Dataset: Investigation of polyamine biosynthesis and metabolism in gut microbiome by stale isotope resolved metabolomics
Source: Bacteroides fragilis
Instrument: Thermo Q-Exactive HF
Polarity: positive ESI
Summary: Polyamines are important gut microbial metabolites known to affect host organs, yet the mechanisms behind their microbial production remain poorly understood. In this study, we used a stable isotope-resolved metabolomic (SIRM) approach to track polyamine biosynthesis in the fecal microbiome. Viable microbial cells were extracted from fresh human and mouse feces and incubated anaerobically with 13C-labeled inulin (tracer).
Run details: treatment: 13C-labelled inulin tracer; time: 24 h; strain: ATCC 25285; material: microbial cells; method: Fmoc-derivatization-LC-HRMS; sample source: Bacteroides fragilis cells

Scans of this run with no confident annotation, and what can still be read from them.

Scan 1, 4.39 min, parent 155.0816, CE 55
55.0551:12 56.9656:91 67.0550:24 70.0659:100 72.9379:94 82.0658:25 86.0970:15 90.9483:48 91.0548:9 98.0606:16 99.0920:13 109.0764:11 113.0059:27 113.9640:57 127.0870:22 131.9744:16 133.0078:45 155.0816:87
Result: Main product ions: 82.0658 C5H8N+, 70.0659 C4H8N+, 67.0550 C5H7+. Tentatively Cyclo-prolylglycine, O=C1NCC(=O)N2CCCC12 or a related isomer (C7H10N2O2, [M+H]+). The spectrum may be mixed.

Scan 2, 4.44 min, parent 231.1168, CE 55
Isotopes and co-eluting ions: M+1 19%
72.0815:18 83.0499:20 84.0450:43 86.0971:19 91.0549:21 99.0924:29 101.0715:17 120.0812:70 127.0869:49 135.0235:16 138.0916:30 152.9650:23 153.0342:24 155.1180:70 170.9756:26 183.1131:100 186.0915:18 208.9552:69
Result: Neutral losses: CH4S to 183.1131. Ion formula probably C10H19N2O2S+. This spectrum alone may not be enough to confirm it.
Structure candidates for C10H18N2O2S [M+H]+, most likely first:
3-(2-methylsulfanylethyl)-6-propan-2-ylpiperazine-2,5-dione, CSCCC1NC(=O)C(C(C)C)NC1=O 0.45
not listed 0.55

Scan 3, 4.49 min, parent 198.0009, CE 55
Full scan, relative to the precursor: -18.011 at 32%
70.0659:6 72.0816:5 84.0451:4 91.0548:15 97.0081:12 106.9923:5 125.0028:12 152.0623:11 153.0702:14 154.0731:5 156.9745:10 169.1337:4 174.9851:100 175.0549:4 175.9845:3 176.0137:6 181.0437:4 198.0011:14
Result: Probably not a sample metabolite as such: calcium adduct ion, CaC5H8N3OS+.

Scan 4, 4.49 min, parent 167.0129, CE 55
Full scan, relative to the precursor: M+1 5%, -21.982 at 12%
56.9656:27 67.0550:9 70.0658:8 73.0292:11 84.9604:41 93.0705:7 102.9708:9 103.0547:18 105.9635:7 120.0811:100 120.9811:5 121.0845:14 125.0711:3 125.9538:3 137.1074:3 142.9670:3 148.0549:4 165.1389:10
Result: Small ions: 73.0292 C3H5O2+. No formula scored well. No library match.

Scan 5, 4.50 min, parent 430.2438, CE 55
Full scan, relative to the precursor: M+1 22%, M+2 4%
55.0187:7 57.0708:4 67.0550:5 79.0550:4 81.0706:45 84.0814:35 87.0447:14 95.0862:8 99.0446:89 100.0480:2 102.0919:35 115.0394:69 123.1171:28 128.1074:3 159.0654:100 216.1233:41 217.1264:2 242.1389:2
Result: Assigned ions: 216.1233 C10H18NO4+, 159.0654 C7H11O4+, 115.0394 C5H7O3+, 99.0446 C5H7O2+, 84.0814 C5H10N+, 81.0706 C6H9+. Tentatively COC(=O)CCC(=O)OCCN1C(C)(C)CC(OC(=O)CCC(=O)OC)CC1(C)C or a related isomer (C21H35NO8, [M+H]+).
Structure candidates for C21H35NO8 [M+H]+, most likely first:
COC(=O)CCC(=O)OCCN1C(C)(C)CC(OC(=O)CCC(=O)OC)CC1(C)C 0.47
not listed 0.53

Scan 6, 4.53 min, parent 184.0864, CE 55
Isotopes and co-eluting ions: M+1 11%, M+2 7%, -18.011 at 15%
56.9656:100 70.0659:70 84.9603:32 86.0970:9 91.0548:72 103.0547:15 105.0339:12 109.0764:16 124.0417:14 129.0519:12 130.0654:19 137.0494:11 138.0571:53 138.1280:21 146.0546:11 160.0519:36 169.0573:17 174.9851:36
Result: Small ions: 130.0654 C9H8N+, 109.0764 C6H9N2+, 103.0547 C8H7+, 91.0548 C7H7+. Often a marker: 130.0654 (indole methylene), 91.0548 (benzyl or tropylium); isomers are possible. No formula scored well. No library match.

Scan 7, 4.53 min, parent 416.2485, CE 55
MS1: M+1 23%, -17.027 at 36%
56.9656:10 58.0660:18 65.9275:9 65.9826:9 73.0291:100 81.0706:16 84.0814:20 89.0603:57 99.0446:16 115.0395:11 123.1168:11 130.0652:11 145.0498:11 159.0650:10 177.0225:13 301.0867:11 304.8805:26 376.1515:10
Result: Small ions: 99.0446 C5H7O2+, 89.0603 C4H9O2+, 84.0814 C5H10N+, 81.0706 C6H9+, 73.0291 C3H5O2+. Often a marker: 89.0603 (polyethylene glycol unit), 84.0814 (lysine or pipecolate immonium); isomers are possible. Ranked ion formulas (unconfirmed): C17H38NO10+ 0.26. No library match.

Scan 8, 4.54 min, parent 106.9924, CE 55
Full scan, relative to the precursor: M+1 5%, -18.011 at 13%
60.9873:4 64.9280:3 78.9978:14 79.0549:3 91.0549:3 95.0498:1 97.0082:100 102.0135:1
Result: Probably not a sample metabolite as such: aluminium adduct ion, AlCH4O4+.

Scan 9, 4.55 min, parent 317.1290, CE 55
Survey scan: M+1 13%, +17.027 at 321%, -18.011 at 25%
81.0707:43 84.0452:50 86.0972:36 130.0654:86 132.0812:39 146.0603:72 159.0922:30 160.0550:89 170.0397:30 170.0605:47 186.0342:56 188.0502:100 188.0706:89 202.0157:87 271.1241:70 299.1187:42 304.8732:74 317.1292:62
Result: Neutral losses: H2O to 299.1187, CH2O2 to 271.1241. Ion formula probably C20H17N2O2+. This ion alone may not settle the call.

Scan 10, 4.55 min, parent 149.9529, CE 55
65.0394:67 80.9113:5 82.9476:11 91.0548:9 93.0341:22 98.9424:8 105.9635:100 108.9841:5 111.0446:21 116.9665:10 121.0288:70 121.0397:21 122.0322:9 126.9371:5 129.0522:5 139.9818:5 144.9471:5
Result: Neutral losses: CO2 to 105.9635. No formula scored well. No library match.

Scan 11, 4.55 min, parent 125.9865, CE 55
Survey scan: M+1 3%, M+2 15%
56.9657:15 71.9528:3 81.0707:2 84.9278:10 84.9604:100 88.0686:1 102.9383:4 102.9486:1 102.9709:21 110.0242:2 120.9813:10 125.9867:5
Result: Probably not a sample metabolite as such: calcium adduct ion, CaC3H4NO2+.

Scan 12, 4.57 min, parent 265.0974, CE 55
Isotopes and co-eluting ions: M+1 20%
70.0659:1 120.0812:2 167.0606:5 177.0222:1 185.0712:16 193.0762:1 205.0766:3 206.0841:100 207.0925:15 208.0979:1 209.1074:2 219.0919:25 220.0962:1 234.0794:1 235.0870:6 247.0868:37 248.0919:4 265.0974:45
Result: Neutral losses: H2O to 247.0868, CH2O2 to 219.0919. Likely Perlolyrine, OCc1ccc(-c2nccc3c2[nH]c2ccccc23)o1 (C16H12N2O2, [M+H]+).
Structure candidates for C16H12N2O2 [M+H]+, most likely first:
Perlolyrine, OCc1ccc(-c2nccc3c2[nH]c2ccccc23)o1 0.74
not listed 0.26

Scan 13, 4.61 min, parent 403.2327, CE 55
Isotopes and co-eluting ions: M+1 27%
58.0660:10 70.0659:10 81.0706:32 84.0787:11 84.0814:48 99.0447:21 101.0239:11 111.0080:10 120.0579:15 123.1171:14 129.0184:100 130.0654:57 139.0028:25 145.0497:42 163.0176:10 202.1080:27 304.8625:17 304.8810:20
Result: Small ions: 130.0654 C9H8N+, 123.1171 C9H15+, 99.0447 C5H7O2+, 84.0814 C5H10N+, 81.0706 C6H9+. Often a marker: 130.0654 (indole methylene), 84.0814 (lysine or pipecolate immonium); isomers are possible. No formula scored well. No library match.

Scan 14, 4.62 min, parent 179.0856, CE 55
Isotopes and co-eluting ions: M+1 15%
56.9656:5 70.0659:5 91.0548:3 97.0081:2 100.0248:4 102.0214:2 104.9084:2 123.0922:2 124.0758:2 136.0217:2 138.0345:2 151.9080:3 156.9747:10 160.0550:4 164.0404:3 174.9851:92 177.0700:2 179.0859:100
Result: The ion is C14H11+. Possibly formed in the source.

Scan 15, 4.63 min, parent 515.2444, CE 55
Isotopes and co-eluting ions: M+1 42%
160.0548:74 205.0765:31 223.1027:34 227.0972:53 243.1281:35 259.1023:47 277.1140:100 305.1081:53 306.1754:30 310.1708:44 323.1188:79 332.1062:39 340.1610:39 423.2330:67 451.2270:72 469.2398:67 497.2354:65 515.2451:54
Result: Neutral losses: H2O to 497.2354, CH2O2 to 469.2398. No formula scored well. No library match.
